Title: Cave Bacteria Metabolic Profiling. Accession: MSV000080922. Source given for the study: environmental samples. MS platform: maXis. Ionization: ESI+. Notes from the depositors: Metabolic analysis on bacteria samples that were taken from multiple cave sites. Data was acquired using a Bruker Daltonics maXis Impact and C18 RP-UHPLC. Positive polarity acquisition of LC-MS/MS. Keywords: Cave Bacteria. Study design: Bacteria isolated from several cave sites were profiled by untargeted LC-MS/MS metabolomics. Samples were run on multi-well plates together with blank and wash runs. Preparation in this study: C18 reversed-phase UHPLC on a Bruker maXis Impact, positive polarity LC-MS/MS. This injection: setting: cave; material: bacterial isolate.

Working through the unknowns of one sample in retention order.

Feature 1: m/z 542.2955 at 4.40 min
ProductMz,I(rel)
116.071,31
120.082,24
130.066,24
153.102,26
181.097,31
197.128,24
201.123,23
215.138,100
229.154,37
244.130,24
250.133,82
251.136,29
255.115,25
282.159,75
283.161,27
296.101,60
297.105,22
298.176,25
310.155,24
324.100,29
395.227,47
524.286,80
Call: Losses from the precursor: H2O to 524.286. Fragments with one fitting formula: 116.071 C5H10NO2+. Formula: undetermined. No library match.

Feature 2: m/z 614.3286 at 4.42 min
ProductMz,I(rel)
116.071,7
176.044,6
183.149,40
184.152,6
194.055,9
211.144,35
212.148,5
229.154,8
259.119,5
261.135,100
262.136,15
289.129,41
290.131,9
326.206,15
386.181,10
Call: Tentative composition C30H44N7O7+. (p = 0.57).
Peak formulas, by exact mass: 229.154 C11H21N2O3+ | 211.144 C11H19N2O2+ | 194.055 C8H8N3O3+ | 183.149 C10H19N2O+ | 116.071 C5H10NO2+

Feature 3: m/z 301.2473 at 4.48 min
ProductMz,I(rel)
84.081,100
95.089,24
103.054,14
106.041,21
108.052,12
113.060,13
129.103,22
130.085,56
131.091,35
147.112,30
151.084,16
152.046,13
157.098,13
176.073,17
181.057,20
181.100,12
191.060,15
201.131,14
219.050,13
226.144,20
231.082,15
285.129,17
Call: [M+H]+ of C16H32N2O3; probably Lys-C10:0, CCCCCCCCCC(=O)NC(CCCCN)C(=O)O or a near isomer. Much of the strong signal is not assigned to this ion.

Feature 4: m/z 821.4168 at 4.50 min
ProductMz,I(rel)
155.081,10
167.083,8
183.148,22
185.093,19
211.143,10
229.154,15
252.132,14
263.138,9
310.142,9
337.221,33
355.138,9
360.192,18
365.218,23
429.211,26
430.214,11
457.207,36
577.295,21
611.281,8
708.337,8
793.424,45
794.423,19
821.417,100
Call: Ion C41H57N8O10+, likely [M+H]+ of C41H56N8O10; structure open. (p = 0.80).
Peak formulas, by exact mass: 821.417 C41H57N8O10+ (precursor) | 793.424 C40H57N8O9+ | 185.093 C8H13N2O3+ | 183.148 C10H19N2O+ | 167.083 C8H11N2O2+ | 155.081 C7H11N2O2+

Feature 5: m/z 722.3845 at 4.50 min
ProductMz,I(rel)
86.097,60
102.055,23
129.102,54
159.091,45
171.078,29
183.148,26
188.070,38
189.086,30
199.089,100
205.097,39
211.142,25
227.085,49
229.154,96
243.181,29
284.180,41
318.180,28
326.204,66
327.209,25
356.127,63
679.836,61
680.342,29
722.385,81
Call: Losses from the precursor: C3H6 to 680.342. Fragments with one fitting formula: 102.055 C4H8NO2+, 86.097 C5H12N+. Formula: undetermined. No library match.

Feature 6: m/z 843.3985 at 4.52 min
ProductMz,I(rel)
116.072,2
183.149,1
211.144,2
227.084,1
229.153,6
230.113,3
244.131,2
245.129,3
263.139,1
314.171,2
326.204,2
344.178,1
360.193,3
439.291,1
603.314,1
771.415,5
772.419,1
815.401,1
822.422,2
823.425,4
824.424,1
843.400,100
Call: Ion C41H56N8NaO10+, likely [M+Na]+ of C41H56N8O10; structure open. This ion alone may not settle the call. (p = 0.70).
Peak formulas, by exact mass: 843.400 C41H56N8NaO10+ (precursor) | 116.072 C5H10NO2+

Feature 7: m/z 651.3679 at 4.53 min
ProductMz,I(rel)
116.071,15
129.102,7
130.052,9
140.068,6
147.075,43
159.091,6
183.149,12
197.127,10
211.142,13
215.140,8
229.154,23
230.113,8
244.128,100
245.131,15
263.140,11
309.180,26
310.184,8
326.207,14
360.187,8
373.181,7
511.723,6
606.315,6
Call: Ion C31H51N6O9+, likely [M+H]+ of C31H50N6O9; structure open. A better scan would help confirm this. (p = 0.86).
Peak formulas, by exact mass: 606.315 C29H44N5O9+ | 360.187 C14H26N5O6+ | 230.113 C9H16N3O4+ | 229.154 C11H21N2O3+ | 215.140 C10H19N2O3+ | 183.149 C10H19N2O+ | 159.091 C10H11N2+ | 147.075 C5H11N2O3+ | 129.102 C6H13N2O+ | 116.071 C5H10NO2+

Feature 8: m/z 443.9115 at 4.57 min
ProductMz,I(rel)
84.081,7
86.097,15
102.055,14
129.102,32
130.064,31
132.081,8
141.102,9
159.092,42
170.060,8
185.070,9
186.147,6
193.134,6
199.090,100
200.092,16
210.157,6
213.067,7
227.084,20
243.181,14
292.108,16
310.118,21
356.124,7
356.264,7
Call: Fragments with one fitting formula: 102.055 C4H8NO2+, 86.097 C5H12N+, 84.081 C5H10N+. Formula: undetermined. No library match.

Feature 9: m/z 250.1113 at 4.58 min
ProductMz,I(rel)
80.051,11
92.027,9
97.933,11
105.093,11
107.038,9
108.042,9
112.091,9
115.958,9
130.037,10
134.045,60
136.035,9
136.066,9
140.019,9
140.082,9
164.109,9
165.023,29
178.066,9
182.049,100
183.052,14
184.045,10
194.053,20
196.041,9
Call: Ion C11H16N5S+, likely [M+H]+ of C11H15N5S; structure open. A better scan would help confirm this. (p = 0.77).
Chance of each structure for C11H15N5S [M+H]+: N-(3-methylbut-2-enyl)-2-methylsulfanyl-7H-purin-6-amine, CSc1nc(NCC=C(C)C)c2[nH]cnc2n1, p=0.26 | something else, p=0.74
Peak formulas, by exact mass: 182.049 C6H8N5S+ | 165.023 C6H5N4S+ | 134.045 C5H4N5+ | 80.051 C5H6N+

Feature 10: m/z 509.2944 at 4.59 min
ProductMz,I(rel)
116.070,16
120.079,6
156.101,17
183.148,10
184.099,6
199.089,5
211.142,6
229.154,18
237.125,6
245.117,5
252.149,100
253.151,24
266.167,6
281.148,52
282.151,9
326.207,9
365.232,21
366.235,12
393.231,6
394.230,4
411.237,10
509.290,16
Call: Tentative composition C25H41N4O7+. (p = 0.56).
Peak formulas, by exact mass: 394.230 C20H32N3O5+ | 326.207 C16H28N3O4+ | 266.167 C17H20N3+ | 252.149 C16H18N3+ | 245.117 C15H17O3+ | 229.154 C11H21N2O3+ | 199.089 C12H11N2O+ | 184.099 C9H14NO3+ | 183.148 C10H19N2O+ | 156.101 C8H14NO2+ | 116.070 C5H10NO2+

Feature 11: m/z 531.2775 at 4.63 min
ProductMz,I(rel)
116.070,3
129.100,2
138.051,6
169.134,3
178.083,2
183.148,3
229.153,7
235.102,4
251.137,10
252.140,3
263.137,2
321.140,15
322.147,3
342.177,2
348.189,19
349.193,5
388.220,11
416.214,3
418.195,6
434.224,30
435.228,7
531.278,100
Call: Ion C25H40N4NaO7+, likely [M+Na]+ of C25H40N4O7; structure open. A better scan would help confirm this. (p = 0.90).
Peak formulas, by exact mass: 531.278 C25H40N4NaO7+ (precursor) | 342.177 C17H25N3NaO3+ | 169.134 C9H17N2O+ | 116.070 C5H10NO2+

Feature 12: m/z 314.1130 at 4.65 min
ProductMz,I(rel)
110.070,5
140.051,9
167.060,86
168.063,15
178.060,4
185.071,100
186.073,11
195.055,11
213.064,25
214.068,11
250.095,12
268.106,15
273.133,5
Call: [M+H]+ of C16H15N3O4; best candidate, uncertain: CC(O)C(NC(=O)c1cc2c(cn1)[nH]c1ccccc12)C(=O)O. (p = 0.60).
Chance of each structure for C16H15N3O4 [M+H]+: CC(O)C(NC(=O)c1cc2c(cn1)[nH]c1ccccc12)C(=O)O, p=0.60 | CC(O)C(NC(=O)c1nccc2c1[nH]c1ccccc12)C(=O)O (in silico), p=0.04 | something else, p=0.36
Peak formulas, by exact mass: 268.106 C15H14N3O2+ | 213.064 C12H9N2O2+ | 195.055 C12H7N2O+ | 185.071 C11H9N2O+ | 178.060 C8H8N3O2+ | 167.060 C11H7N2+ | 140.051 C10H6N+ | 110.070 C5H8N3+

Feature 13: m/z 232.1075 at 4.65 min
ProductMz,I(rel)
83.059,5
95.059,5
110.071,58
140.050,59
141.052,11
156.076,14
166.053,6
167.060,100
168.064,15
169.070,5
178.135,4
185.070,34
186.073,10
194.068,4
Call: Formula candidates: C12H14N3O2+, score 0.74. Top candidate: [M+H]+ of C12H13N3O2. Assuming C12H14N3O2+: main product ions: 185.070 C11H9N2O+, 167.060 C11H7N2+, 156.076 C6H10N3O2+, 140.050 C10H6N+, 110.071 C5H8N3+, 95.059 C5H7N2+, 83.059 C4H7N2+. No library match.

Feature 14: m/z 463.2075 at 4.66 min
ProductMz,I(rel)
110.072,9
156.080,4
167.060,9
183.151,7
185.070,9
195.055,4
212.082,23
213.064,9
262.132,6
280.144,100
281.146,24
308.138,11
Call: Ion C24H27N6O4+, likely [M+H]+ of C24H26N6O4; structure open. (p = 0.72).
Peak formulas, by exact mass: 212.082 C12H10N3O+ | 195.055 C12H7N2O+ | 185.070 C11H9N2O+ | 183.151 C10H19N2O+ | 167.060 C11H7N2+ | 156.080 C11H10N+ | 110.072 C5H8N3+

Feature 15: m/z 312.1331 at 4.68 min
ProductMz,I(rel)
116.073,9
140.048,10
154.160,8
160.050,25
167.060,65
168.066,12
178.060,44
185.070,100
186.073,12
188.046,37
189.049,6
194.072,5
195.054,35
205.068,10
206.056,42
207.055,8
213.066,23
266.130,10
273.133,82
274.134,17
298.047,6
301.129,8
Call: [M+H]+ of C17H17N3O3, probably CC(C)C(NC(=O)c1cc2c(cn1)[nH]c1ccccc12)C(=O)O. (p = 0.70).
Chance of each structure for C17H17N3O3 [M+H]+: CC(C)C(NC(=O)c1cc2c(cn1)[nH]c1ccccc12)C(=O)O, p=0.70 | something else, p=0.30
Peak formulas, by exact mass: 266.130 C16H16N3O+ | 213.066 C12H9N2O2+ | 207.055 C13H7N2O+ | 206.056 C9H8N3O3+ | 195.054 C12H7N2O+ (*C(=O)c1cc2c(cn1)[nH]c1ccccc12) | 194.072 C12H8N3+ | 188.046 C9H6N3O2+ | 185.070 C11H9N2O+ | 178.060 C8H8N3O2+ | 167.060 C11H7N2+ (*c1cc2c(cn1)[nH]c1ccccc12) | 160.050 C8H6N3O+ | 116.073 C5H10NO2+ (*NC(C(=O)O)C(C)C)

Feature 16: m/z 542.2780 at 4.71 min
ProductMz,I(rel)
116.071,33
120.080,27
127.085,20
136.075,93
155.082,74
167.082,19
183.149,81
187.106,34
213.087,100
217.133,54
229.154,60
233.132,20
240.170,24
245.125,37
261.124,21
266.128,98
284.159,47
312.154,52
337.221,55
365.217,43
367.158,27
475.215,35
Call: Fragments with one fitting formula: 116.071 C5H10NO2+. Formula: undetermined. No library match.

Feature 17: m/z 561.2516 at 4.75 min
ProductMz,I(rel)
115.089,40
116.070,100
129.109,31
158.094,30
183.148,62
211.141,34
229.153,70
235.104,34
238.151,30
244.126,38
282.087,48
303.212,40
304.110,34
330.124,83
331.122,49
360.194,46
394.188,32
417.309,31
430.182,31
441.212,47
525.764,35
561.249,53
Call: Fragments with one fitting formula: 116.070 C5H10NO2+. Formula: undetermined. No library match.

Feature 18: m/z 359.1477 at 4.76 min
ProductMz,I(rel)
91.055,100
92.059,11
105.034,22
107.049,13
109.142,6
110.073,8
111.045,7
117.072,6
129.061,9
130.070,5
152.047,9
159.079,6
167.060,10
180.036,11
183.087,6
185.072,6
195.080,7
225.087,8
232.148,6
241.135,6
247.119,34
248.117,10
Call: Tentative composition C20H23O6+. (p = 0.57).
Chance of each structure for C20H22O6 [M+H]+: OCC1OC(c2ccccc2)OC2C(CO)OC(c3ccccc3)OC12, p=0.29 | OCC(O)C1OC(c2ccccc2)OC2COC(c3ccccc3)OC21, p=0.15 | something else, p=0.56
Peak formulas, by exact mass: 195.080 C14H11O+ | 183.087 C6H15O6+ | 159.079 C11H11O+ | 117.072 C9H9+ | 111.045 C6H7O2+ | 107.049 C7H7O+ | 105.034 C7H5O+ | 91.055 C7H7+

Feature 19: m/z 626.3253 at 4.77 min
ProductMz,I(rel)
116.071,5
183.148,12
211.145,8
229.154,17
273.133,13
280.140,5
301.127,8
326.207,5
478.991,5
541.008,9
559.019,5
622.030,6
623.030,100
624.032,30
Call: Ion C31H44N7O7+, likely [M+H]+ of C31H43N7O7; structure open. Much of the strong signal is not assigned to this ion.

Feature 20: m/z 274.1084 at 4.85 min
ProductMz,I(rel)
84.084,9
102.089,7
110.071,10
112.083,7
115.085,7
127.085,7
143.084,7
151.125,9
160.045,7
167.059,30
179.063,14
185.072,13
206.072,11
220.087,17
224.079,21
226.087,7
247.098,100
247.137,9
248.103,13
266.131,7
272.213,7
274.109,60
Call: Ion C16H12N5+, likely [M+H]+ of C16H11N5; structure open. A better scan would help confirm this. (p = 0.70).
Peak formulas, by exact mass: 274.109 C16H12N5+ (precursor) | 247.098 C15H11N4+ | 220.087 C14H10N3+ | 206.072 C13H8N3+ | 179.063 C12H7N2+ | 167.059 C11H7N2+

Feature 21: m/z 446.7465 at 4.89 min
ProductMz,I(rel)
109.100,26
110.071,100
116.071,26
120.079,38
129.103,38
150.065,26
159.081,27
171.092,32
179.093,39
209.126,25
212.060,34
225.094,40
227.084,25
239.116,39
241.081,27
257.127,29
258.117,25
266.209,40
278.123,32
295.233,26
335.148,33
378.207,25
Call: Fragments with one fitting formula: 116.071 C5H10NO2+. Formula: undetermined. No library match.

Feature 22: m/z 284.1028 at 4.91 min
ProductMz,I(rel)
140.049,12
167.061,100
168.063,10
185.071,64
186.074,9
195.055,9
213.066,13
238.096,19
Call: [M+H]+ of C15H13N3O3; best candidate, uncertain: 2-(9H-pyrido[3,4-b]indole-3-carbonylamino)propanoic acid, CC(NC(=O)c1cc2c(cn1)[nH]c1ccccc12)C(=O)O. (p = 0.51).
Chance of each structure for C15H13N3O3 [M+H]+: 2-(9H-pyrido[3,4-b]indole-3-carbonylamino)propanoic acid, CC(NC(=O)c1cc2c(cn1)[nH]c1ccccc12)C(=O)O, p=0.51 | CC(NC(=O)c1nccc2c1[nH]c1ccccc12)C(=O)O (in silico), p=0.08 | something else, p=0.41
Peak formulas, by exact mass: 238.096 C14H12N3O+ | 213.066 C12H9N2O2+ | 195.055 C12H7N2O+ | 185.071 C11H9N2O+ | 167.061 C11H7N2+ | 140.049 C10H6N+
